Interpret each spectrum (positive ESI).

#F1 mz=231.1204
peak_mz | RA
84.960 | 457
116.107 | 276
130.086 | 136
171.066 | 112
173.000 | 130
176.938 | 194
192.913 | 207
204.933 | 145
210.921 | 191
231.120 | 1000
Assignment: Tentative composition C9H20NaO5+. This scan alone may not settle the call. Much of the strong signal is not assigned to this ion. Eluted at 0.3 min.

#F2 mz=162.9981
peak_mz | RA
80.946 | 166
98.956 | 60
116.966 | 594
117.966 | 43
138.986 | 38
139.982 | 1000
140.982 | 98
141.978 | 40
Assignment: Likely inorganic or metal-containing ion. Eluted at 0.2 min.

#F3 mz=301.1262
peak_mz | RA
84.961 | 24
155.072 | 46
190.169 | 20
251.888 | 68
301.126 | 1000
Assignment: Tentative composition C12H22NaO7+. This scan alone may not settle the call. Eluted at 0.3 min.

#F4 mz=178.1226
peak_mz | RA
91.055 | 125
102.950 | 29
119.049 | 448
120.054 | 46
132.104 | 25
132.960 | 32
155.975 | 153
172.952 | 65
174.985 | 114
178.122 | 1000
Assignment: Tentative composition C11H16NO+. Eluted at 0.2 min.
Peaks: 178.122: C11H16NO+ precursor; 119.049: C8H7O+ (C3H9N lost); 91.055: C7H7+ (C4H9NO lost)

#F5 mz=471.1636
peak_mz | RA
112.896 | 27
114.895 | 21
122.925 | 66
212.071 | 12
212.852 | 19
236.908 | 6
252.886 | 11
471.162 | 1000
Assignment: Composition C20H32KO10+; not identified further. Another ion of the same compound would help confirm this. Eluted at 0.3 min.

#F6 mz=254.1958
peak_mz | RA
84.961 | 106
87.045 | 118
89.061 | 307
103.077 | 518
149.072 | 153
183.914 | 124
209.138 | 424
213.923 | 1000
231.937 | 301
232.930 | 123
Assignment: Tentative composition C11H28NO5+. Much of the strong signal is not assigned to this ion. Eluted at 0.2 min.

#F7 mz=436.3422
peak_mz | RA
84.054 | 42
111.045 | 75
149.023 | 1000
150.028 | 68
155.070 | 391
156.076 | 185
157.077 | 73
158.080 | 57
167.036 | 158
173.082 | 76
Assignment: Likely formula C26H42O4 ([M+NH4]+, ion C26H46NO4+). Likely class: Benzene and substituted derivatives. This scan alone may not settle the call. Eluted at 0.2 min.
Peaks: 173.082: C8H13O4+; 167.036: C8H7O4+; 149.023: C8H5O3+; 111.045: C6H7O2+
Ranked candidates for C26H42O4 [M+NH4]+: Dinonyl phthalate, CCCCCCCCCOC(=O)c1ccccc1C(=O)OCCCCCCCCC: 0.07; dinonan-2-yl benzene-1,3-dicarboxylate, CCCCCCCC(C)OC(=O)c1cccc(C(=O)OC(C)CCCCCCC)c1: 0.03; none of these: 0.90

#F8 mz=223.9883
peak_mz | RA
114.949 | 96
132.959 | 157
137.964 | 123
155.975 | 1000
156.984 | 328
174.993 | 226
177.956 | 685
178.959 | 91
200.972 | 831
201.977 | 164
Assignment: Likely inorganic or metal-containing ion. Eluted at 0.2 min.

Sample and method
Organism: Homo sapiens
Mass spectrometer: Q Exactive
Preparation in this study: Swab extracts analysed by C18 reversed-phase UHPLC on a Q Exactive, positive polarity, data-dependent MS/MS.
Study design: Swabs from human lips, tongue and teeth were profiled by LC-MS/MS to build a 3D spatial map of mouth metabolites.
Material: mouth swab
Method: C18 RP-UHPLC, Q Exactive, positive mode
Title: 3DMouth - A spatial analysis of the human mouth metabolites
